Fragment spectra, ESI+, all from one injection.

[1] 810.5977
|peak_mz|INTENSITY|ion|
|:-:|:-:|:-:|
|793.6373|110||
|792.6162|76||
|781.2129|15||
|777.9194|16||
|767.8027|10||
|752.6530|14||
|751.5612|1000|C44H80O7P+ loss of C2H5NO|
|750.6412|12||
|723.7709|37||
|712.6243|42|C46H82NO4+ loss of H3PO4|
|673.6079|16||
|672.5471|11||
|655.4099|13||
|648.5707|54||
|632.7905|22||
|630.7494|173||
|630.0361|19||
|627.5984|176||
|625.8794|11||
|605.5269|16||
|581.2161|11||
|579.2905|15||
|526.1943|12||
|524.5271|12||
|183.9763|715||
Assignment: Ion formula probably C46H85NO8P+. Retention 77.4 min.

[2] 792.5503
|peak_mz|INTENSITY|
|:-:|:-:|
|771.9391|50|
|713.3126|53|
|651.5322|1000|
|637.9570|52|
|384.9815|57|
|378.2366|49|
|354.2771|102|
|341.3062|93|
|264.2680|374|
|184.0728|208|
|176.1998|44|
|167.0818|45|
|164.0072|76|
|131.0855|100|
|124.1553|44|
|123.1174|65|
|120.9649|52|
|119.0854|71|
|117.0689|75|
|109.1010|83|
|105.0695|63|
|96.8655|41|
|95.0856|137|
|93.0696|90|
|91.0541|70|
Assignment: Ion formula C45H79NO8P+; adduct and structure open. Retention 77.5 min.

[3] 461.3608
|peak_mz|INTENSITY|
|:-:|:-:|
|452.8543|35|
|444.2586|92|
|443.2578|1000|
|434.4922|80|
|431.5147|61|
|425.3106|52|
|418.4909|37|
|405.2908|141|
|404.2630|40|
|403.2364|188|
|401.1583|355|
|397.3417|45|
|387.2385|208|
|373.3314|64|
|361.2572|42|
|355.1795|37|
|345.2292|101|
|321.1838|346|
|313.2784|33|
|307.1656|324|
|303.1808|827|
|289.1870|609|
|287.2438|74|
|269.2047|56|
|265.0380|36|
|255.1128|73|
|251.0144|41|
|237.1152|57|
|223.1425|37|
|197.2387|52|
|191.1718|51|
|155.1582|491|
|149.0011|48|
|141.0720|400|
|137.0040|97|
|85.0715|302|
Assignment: Ion formula probably C29H49O4+. This scan alone may not settle the call. Much of the strong signal is not assigned to this ion. Retention 77.6 min.

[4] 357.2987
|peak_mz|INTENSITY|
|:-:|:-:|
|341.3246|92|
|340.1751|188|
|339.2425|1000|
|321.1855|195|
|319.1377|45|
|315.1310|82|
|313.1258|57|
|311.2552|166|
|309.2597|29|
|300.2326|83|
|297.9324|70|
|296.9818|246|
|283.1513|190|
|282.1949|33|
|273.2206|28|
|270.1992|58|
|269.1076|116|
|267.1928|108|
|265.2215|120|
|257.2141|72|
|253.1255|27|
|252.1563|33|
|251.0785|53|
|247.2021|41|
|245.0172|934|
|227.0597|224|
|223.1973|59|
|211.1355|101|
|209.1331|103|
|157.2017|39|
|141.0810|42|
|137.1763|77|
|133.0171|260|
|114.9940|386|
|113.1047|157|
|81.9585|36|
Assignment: Ion formula probably C21H41O4+. This scan alone may not settle the call. Much of the strong signal is not assigned to this ion. Retention 77.6 min.

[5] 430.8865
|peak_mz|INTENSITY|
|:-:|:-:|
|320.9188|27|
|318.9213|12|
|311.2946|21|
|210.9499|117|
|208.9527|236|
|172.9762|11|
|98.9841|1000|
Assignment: [M+H]+ of C9H15Cl6O4P; best candidate, uncertain: Tris(1,3-dichloro-2-propyl) phosphate, O=P(OC(CCl)CCl)(OC(CCl)CCl)OC(CCl)CCl. The selected precursor is its M+2 isotope peak. Retention 77.7 min.

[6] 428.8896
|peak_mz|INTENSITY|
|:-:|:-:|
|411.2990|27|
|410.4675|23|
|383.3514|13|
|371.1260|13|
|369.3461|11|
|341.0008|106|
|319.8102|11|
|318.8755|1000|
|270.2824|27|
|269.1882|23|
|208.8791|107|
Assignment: Likely inorganic or metal-containing ion. Retention 77.7 min.

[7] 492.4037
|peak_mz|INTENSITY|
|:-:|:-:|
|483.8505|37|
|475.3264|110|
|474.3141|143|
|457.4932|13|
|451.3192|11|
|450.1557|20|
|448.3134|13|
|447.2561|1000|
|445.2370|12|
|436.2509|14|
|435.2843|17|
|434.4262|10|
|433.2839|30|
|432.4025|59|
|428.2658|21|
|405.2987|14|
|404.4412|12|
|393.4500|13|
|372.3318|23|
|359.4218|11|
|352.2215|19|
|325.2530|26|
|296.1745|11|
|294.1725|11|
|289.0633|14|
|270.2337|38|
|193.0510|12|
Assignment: Ion formula probably C30H54NO4+. This scan alone may not settle the call. Much of the strong signal is not assigned to this ion. Retention 77.8 min.

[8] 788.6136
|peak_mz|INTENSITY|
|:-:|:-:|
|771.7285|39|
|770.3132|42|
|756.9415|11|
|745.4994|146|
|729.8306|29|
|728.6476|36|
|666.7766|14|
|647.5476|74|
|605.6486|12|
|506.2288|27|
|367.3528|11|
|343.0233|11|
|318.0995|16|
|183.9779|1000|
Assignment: Ion formula probably C44H87NO8P+. Retention 77.8 min.

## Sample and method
Sample origin: Mus musculus
Acquired on: LTQ Orbitrap Velos
Extract: MPLEx chloroform/methanol, lipid phase
Strain: C57BL/6J
Material: brain cortex
Treatment: mock (PBS)
Method: LC-MS/MS lipidomics, positive mode, C18 150 mm
Time: 1 days
Project: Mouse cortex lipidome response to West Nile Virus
